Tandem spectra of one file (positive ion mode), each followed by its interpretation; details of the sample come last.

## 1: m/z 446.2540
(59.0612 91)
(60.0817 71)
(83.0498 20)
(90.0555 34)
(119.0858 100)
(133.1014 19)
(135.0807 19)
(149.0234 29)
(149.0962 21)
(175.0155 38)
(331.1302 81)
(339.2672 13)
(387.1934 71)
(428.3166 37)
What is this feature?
Low-mass fragments fit 149.0962 C10H13O+, 149.0234 C8H5O3+, 135.0807 C9H11O+, 133.1014 C10H13+, 119.0858 C9H11+, 90.0555 C3H8NO2+, 83.0498 C5H7O+. It comes off at 2.3 min.

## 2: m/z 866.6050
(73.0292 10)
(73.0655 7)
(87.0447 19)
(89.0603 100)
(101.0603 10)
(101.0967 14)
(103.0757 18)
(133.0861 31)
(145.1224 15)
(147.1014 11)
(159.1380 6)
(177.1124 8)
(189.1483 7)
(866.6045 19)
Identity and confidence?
Low-mass fragments fit 145.1224 C8H17O2+, 133.0861 C6H13O3+, 103.0757 C5H11O2+, 101.0967 C6H13O+, 101.0603 C5H9O2+, 89.0603 C4H9O2+, 87.0447 C4H7O2+, 73.0655 C4H9O+, 73.0292 C3H5O2+. It comes off at 1.9 min.

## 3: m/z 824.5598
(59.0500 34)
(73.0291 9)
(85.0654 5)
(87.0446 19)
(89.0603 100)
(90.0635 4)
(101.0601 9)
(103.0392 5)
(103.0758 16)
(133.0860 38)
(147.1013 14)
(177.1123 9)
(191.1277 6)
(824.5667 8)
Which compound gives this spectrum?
Low-mass fragments fit 133.0860 C6H13O3+, 103.0758 C5H11O2+, 101.0601 C5H9O2+, 89.0603 C4H9O2+, 87.0446 C4H7O2+, 73.0291 C3H5O2+. It comes off at 1.8 min.

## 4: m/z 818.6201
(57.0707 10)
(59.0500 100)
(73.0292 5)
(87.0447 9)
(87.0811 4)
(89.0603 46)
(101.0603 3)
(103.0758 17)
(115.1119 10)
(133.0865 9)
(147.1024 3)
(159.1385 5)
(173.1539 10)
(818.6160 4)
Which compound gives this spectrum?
Low-mass fragments fit 173.1539 C10H21O2+, 159.1385 C9H19O2+, 133.0865 C6H13O3+, 115.1119 C7H15O+, 103.0758 C5H11O2+, 89.0603 C4H9O2+, 87.0447 C4H7O2+. It comes off at 3.3 min.

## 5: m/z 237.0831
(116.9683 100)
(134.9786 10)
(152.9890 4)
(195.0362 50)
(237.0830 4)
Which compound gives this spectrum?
Probably not a sample metabolite as such: calcium adduct ion, CaC8H21O3S+. It comes off at 1.2 min.

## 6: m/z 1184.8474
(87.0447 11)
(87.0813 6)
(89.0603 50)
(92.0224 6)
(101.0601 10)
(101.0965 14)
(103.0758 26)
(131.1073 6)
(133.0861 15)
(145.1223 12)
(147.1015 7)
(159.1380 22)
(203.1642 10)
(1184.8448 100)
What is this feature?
Low-mass fragments fit 159.1380 C9H19O2+, 133.0861 C6H13O3+, 131.1073 C7H15O2+, 103.0758 C5H11O2+, 101.0965 C6H13O+, 101.0601 C5H9O2+, 89.0603 C4H9O2+, 87.0813 C5H11O+, 87.0447 C4H7O2+. It comes off at 2.6 min.

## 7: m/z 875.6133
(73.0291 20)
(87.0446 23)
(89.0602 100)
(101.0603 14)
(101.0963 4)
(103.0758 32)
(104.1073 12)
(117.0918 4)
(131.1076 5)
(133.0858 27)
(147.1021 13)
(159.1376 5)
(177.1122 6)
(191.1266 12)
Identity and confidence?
Low-mass fragments fit 147.1021 C7H15O3+, 104.1073 C5H14NO+, 103.0758 C5H11O2+, 101.0603 C5H9O2+, 89.0602 C4H9O2+, 87.0446 C4H7O2+, 73.0291 C3H5O2+. It comes off at 3.2 min.

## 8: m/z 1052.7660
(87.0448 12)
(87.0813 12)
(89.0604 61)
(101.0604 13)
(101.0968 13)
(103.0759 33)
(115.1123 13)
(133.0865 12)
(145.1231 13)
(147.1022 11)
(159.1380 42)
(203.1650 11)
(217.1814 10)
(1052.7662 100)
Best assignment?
Low-mass fragments fit 159.1380 C9H19O2+, 147.1022 C7H15O3+, 145.1231 C8H17O2+, 133.0865 C6H13O3+, 115.1123 C7H15O+, 103.0759 C5H11O2+, 101.0968 C6H13O+, 101.0604 C5H9O2+, 89.0604 C4H9O2+, 87.0448 C4H7O2+. It comes off at 2.9 min.

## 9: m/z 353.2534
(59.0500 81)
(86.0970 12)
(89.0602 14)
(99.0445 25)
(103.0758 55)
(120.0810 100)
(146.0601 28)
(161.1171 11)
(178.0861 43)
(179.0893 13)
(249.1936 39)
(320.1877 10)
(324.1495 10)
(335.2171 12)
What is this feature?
Low-mass fragments fit 120.0810 C8H10N+, 103.0758 C5H11O2+, 99.0445 C5H7O2+, 89.0602 C4H9O2+, 86.0970 C5H12N+. It comes off at 1.9 min.

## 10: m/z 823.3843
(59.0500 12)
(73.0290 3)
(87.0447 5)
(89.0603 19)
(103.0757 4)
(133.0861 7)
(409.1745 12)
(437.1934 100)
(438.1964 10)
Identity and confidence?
Low-mass fragments fit 133.0861 C6H13O3+, 89.0603 C4H9O2+. It comes off at 2.2 min.

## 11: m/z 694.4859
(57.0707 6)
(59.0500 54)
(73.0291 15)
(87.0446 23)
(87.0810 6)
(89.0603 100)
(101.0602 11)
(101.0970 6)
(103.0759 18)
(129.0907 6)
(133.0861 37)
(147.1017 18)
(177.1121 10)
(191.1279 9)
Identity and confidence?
Low-mass fragments fit 147.1017 C7H15O3+, 133.0861 C6H13O3+, 103.0759 C5H11O2+, 101.0970 C6H13O+, 101.0602 C5H9O2+, 89.0603 C4H9O2+, 87.0810 C5H11O+, 87.0446 C4H7O2+, 73.0291 C3H5O2+. It comes off at 2.3 min.

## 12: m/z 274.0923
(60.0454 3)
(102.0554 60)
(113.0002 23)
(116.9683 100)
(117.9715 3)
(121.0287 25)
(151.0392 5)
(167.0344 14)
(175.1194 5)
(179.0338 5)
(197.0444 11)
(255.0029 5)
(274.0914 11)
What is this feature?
Tentative composition C11H16NO7+. The call may need more than this one scan. It comes off at 1.6 min.

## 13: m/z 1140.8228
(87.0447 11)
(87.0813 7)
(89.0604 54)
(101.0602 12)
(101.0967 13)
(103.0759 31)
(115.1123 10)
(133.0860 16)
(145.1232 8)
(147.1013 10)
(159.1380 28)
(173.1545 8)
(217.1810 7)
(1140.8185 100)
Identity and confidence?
Tentative composition C56H118NO21+. It comes off at 2.7 min.
Peaks:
m/z 87.0447 C4H7O2+
m/z 87.0813 C5H11O+
m/z 89.0604 C4H9O2+
m/z 101.0602 C5H9O2+
m/z 101.0967 C6H13O+
m/z 103.0759 C5H11O2+
m/z 115.1123 C7H15O+
m/z 133.0860 C6H13O3+
m/z 145.1232 C8H17O2+
m/z 147.1013 C7H15O3+
m/z 159.1380 C9H19O2+
m/z 173.1545 C10H21O2+
m/z 217.1810 C12H25O3+
m/z 1140.8185 precursor

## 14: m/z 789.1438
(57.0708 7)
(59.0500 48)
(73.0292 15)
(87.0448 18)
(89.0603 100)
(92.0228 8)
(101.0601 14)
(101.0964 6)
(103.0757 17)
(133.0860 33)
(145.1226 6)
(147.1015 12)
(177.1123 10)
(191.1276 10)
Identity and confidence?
Low-mass fragments fit 145.1226 C8H17O2+, 133.0860 C6H13O3+, 103.0757 C5H11O2+, 101.0964 C6H13O+, 101.0601 C5H9O2+, 89.0603 C4H9O2+, 87.0448 C4H7O2+, 73.0292 C3H5O2+. It comes off at 2.3 min.

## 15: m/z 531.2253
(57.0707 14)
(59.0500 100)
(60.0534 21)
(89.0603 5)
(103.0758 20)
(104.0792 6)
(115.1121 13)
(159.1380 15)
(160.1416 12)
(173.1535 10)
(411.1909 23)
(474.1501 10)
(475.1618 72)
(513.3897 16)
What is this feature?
Low-mass fragments fit 115.1121 C7H15O+, 103.0758 C5H11O2+, 89.0603 C4H9O2+. It comes off at 2.5 min.

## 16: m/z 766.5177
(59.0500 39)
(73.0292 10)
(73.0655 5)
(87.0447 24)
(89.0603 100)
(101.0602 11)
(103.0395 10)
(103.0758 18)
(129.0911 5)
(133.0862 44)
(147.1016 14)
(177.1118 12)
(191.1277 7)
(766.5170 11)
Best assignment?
Likely formula C35H72O16 ([M+NH4]+, ion C35H76NO16+). Likely class: Organooxygen compounds. It comes off at 1.8 min.
Peaks:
m/z 59.0500 C3H7O+
m/z 73.0292 C3H5O2+
m/z 73.0655 C4H9O+
m/z 87.0447 C4H7O2+
m/z 89.0603 C4H9O2+
m/z 101.0602 C5H9O2+
m/z 103.0395 C4H7O3+
m/z 103.0758 C5H11O2+
m/z 129.0911 C7H13O2+
m/z 133.0862 C6H13O3+
m/z 147.1016 C7H15O3+
m/z 177.1118 C8H17O4+
m/z 191.1277 C9H19O4+
m/z 766.5170 precursor

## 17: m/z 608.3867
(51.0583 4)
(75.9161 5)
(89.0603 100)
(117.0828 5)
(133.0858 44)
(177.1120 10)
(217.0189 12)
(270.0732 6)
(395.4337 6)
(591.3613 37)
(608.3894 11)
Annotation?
Likely HO-PEG13-OH, OCCOCCOCCOCCOCCOCCOCCOCCOCCOCCOCCOCCOCCO or a close isomer (C26H54O14, [M+NH4]+). Likely class: Organooxygen compounds. It comes off at 1.4 min.
Possible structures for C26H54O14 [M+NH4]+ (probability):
HO-PEG13-OH, OCCOCCOCCOCCOCCOCCOCCOCCOCCOCCOCCOCCOCCO (0.38)
none of these (0.62)
Peaks:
m/z 89.0603 C4H9O2+
m/z 133.0858 C6H13O3+
m/z 177.1120 C8H17O4+
m/z 217.0189 C4H9O10+
m/z 591.3613 C26H55O14+ loss of NH3
m/z 608.3894 precursor

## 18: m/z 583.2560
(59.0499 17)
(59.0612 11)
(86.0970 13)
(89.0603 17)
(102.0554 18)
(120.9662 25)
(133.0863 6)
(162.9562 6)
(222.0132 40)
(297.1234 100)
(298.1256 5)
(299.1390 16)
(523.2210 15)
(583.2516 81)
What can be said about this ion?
Low-mass fragments fit 133.0863 C6H13O3+, 102.0554 C4H8NO2+, 89.0603 C4H9O2+, 86.0970 C5H12N+. It comes off at 2.8 min.

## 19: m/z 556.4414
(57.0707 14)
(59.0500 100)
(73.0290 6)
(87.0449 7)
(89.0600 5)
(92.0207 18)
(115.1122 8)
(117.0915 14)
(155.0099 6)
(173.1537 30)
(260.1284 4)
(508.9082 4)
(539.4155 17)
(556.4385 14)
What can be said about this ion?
Likely formula C28H58O9 ([M+NH4]+, ion C28H62NO9+). Likely class: Organooxygen compounds. It comes off at 3.2 min.
Possible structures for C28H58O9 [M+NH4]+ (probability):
CCCCOCC(C)OCC(C)OCC(C)OCC(C)OCC(C)OCC(C)OCC(C)OCC(C)O (0.33)
CCCCOC(C)COC(C)COC(C)COC(C)COC(C)COC(C)COC(C)COC(C)CO (0.13)
none of these (0.54)
Peaks:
m/z 57.0707 C4H9+
m/z 59.0500 C3H7O+
m/z 73.0290 C3H5O2+
m/z 87.0449 C4H7O2+
m/z 89.0600 C4H9O2+
m/z 115.1122 C7H15O+
m/z 117.0915 C6H13O2+
m/z 173.1537 C10H21O2+
m/z 539.4155 C28H59O9+ loss of NH3
m/z 556.4385 precursor

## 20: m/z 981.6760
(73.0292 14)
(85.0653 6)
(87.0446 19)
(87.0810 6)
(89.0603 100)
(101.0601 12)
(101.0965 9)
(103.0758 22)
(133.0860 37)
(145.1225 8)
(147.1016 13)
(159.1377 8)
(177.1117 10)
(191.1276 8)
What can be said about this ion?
Low-mass fragments fit 147.1016 C7H15O3+, 145.1225 C8H17O2+, 133.0860 C6H13O3+, 103.0758 C5H11O2+, 101.0965 C6H13O+, 101.0601 C5H9O2+, 89.0603 C4H9O2+, 87.0810 C5H11O+, 87.0446 C4H7O2+, 85.0653 C5H9O+, 73.0292 C3H5O2+. It comes off at 2.3 min.

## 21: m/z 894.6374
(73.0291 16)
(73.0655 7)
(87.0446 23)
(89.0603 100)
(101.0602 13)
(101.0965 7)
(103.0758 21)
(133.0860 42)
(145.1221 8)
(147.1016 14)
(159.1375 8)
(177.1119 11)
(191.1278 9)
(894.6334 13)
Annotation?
Tentative composition C43H92NO17+. It comes off at 2.3 min.
Peaks:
m/z 73.0291 C3H5O2+
m/z 73.0655 C4H9O+
m/z 87.0446 C4H7O2+
m/z 89.0603 C4H9O2+
m/z 101.0602 C5H9O2+
m/z 101.0965 C6H13O+
m/z 103.0758 C5H11O2+
m/z 133.0860 C6H13O3+
m/z 145.1221 C8H17O2+
m/z 147.1016 C7H15O3+
m/z 177.1119 C8H17O4+
m/z 191.1278 C9H19O4+
m/z 894.6334 precursor

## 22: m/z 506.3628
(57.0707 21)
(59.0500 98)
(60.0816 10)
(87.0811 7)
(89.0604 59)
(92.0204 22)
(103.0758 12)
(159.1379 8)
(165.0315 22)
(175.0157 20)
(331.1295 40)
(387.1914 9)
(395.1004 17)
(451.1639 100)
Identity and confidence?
Low-mass fragments fit 103.0758 C5H11O2+, 89.0604 C4H9O2+, 87.0811 C5H11O+. It comes off at 2.4 min.

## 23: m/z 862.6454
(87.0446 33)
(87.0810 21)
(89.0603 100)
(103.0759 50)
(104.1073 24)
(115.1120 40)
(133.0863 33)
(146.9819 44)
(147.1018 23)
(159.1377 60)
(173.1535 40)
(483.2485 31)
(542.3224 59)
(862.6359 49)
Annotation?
Low-mass fragments fit 147.1018 C7H15O3+, 133.0863 C6H13O3+, 115.1120 C7H15O+, 104.1073 C5H14NO+, 103.0759 C5H11O2+, 89.0603 C4H9O2+, 87.0810 C5H11O+, 87.0446 C4H7O2+. It comes off at 3.2 min.

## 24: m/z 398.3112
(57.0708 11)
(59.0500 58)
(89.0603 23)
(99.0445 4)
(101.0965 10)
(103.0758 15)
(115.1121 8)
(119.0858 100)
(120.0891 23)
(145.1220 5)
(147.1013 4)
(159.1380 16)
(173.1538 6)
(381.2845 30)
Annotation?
Likely formula C19H40O7 ([M+NH4]+, ion C19H44NO7+). It comes off at 2.1 min.
Possible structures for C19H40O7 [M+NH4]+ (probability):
CCCCOCCOCCOCCOCCOCCOCCOCCC (0.11)
CCCCCCOCCOCCOCCOCCOCCOCCOC (0.09)
none of these (0.80)
Peaks:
m/z 57.0708 C4H9+
m/z 59.0500 C3H7O+
m/z 89.0603 C4H9O2+
m/z 99.0445 C5H7O2+
m/z 101.0965 C6H13O+
m/z 103.0758 C5H11O2+
m/z 115.1121 C7H15O+
m/z 119.0858 C9H11+
m/z 145.1220 C8H17O2+
m/z 147.1013 C7H15O3+
m/z 159.1380 C9H19O2+
m/z 173.1538 C10H21O2+

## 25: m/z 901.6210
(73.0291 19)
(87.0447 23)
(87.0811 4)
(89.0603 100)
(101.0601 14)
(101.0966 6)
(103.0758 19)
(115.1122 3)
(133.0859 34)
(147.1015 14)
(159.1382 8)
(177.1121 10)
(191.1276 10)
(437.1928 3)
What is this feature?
Low-mass fragments fit 159.1382 C9H19O2+, 103.0758 C5H11O2+, 101.0966 C6H13O+, 101.0601 C5H9O2+, 89.0603 C4H9O2+, 87.0447 C4H7O2+, 73.0291 C3H5O2+. It comes off at 2.4 min.

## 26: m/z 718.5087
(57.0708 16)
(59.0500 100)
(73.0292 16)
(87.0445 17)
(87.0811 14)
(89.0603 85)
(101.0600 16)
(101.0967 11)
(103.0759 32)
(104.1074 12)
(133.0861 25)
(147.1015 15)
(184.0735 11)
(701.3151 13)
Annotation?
Low-mass fragments fit 133.0861 C6H13O3+, 104.1074 C5H14NO+, 103.0759 C5H11O2+, 101.0967 C6H13O+, 101.0600 C5H9O2+, 89.0603 C4H9O2+, 87.0811 C5H11O+, 87.0445 C4H7O2+. It comes off at 3.3 min.

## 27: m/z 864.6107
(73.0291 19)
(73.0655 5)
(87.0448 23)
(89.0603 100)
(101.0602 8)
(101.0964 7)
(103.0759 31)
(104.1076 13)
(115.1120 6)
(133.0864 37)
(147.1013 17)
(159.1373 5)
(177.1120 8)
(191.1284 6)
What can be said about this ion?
Low-mass fragments fit 133.0864 C6H13O3+, 115.1120 C7H15O+, 104.1076 C5H14NO+, 103.0759 C5H11O2+, 101.0964 C6H13O+, 101.0602 C5H9O2+, 89.0603 C4H9O2+, 87.0448 C4H7O2+, 73.0655 C4H9O+, 73.0291 C3H5O2+. It comes off at 3.3 min.

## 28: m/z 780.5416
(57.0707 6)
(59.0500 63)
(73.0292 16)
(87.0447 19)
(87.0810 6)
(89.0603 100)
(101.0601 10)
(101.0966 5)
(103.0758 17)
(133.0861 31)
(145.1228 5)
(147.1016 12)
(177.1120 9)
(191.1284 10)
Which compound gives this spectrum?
Low-mass fragments fit 147.1016 C7H15O3+, 145.1228 C8H17O2+, 133.0861 C6H13O3+, 103.0758 C5H11O2+, 101.0966 C6H13O+, 101.0601 C5H9O2+, 89.0603 C4H9O2+, 87.0810 C5H11O+, 87.0447 C4H7O2+, 73.0292 C3H5O2+. It comes off at 2.5 min.

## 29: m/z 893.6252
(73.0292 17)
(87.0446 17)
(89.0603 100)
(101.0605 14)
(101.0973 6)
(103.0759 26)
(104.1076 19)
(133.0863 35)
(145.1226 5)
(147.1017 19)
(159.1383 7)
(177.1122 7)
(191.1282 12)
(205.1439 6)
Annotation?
Low-mass fragments fit 159.1383 C9H19O2+, 147.1017 C7H15O3+, 133.0863 C6H13O3+, 104.1076 C5H14NO+, 103.0759 C5H11O2+, 101.0605 C5H9O2+, 89.0603 C4H9O2+, 87.0446 C4H7O2+, 73.0292 C3H5O2+. It comes off at 3.4 min.

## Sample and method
Source: Homo sapiens
Acquired on: Q-Exactive MS
Study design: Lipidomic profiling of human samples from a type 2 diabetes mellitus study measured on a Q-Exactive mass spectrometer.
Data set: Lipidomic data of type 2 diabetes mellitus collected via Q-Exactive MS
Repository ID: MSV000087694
